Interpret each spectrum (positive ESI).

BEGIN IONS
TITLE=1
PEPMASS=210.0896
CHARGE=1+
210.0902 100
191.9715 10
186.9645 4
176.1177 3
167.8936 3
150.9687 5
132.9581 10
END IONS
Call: Reads as inorganic or metal-containing ion. Observed at 260 s.

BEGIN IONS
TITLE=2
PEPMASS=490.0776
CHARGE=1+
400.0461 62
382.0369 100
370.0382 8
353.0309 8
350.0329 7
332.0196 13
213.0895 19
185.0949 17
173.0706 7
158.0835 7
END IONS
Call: No confident formula. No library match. Observed at 263 s.

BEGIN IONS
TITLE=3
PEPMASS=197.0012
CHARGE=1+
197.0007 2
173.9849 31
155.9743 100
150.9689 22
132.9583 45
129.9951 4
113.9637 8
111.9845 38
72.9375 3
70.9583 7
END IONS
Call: Reads as inorganic or metal-containing ion. Observed at 263 s.

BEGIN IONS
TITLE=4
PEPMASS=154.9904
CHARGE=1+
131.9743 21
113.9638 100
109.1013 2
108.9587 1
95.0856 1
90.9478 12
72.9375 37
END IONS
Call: Reads as inorganic or metal-containing ion. Observed at 267 s.

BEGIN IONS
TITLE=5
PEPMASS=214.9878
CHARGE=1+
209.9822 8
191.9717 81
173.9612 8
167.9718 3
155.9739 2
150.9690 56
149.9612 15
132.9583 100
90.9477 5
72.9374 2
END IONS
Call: Reads as inorganic or metal-containing ion. Observed at 270 s.

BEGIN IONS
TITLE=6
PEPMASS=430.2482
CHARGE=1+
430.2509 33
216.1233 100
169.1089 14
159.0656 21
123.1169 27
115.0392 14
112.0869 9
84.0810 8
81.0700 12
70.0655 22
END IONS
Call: No confident formula. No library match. Observed at 274 s.

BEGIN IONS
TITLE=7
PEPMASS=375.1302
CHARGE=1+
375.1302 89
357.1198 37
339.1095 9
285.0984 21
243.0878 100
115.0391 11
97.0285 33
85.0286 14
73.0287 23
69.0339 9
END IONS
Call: Ion C17H19N4O6+, likely [M+H]+ of C17H18N4O6; structure open. Likely class: Pteridines and derivatives. Observed at 275 s.
Chance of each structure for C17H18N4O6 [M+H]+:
Vitamin B2 aldehyde, Cc1cc2nc3c(=O)[nH]c(=O)nc-3n(CC(O)C(O)C(O)C=O)c2cc1C: 0.30
Cc1cc2nc3c(=O)[nH]c(=O)nc-3n(CC3OC(O)C(O)C3O)c2cc1C: 0.14
other: 0.56
Assigned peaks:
375.1302: C17H19N4O6+ precursor
357.1198: C17H17N4O5+
339.1095: C17H15N4O4+
285.0984: C14H13N4O3+
243.0878: C12H11N4O2+
115.0391: C5H7O3+
97.0285: C5H5O2+
85.0286: C4H5O2+
73.0287: C3H5O2+
69.0339: C4H5O+

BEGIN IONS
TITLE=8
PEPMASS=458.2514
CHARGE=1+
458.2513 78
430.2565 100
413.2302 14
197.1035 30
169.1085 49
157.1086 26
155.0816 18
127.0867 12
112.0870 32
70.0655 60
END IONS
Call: Tentative composition C22H32N7O4+. Likely class: Carboxylic acids and derivatives. Observed at 276 s.
Chance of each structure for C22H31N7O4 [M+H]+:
N=C(N)NCCCC1NC(=O)CNC(=O)C2CCCN2C(=O)C(Cc2ccccc2)NC1=O (in silico): 0.08
N=C(N)NCCCC1NC(=O)C(Cc2ccccc2)NC(=O)C2CCCN2C(=O)CNC1=O (in silico): 0.04
other: 0.88
Assigned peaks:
458.2513: C22H32N7O4+ precursor
430.2565: C21H32N7O3+
413.2302: C21H29N6O3+
197.1035: C8H13N4O2+
169.1085: C7H13N4O+
157.1086: C6H13N4O+
155.0816: C7H11N2O2+
127.0867: C6H11N2O+
112.0870: C5H10N3+
70.0655: C4H8N+

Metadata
Sample origin: Clostridium coccoides
Acquired on: Q Exactive
Time: 72 h
Medium: PBS 1x enriched with chemical compounds
Method: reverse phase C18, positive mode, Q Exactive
Setting: anaerobic
Material: bacterial culture
Extract: methanol-water 1:1
Study: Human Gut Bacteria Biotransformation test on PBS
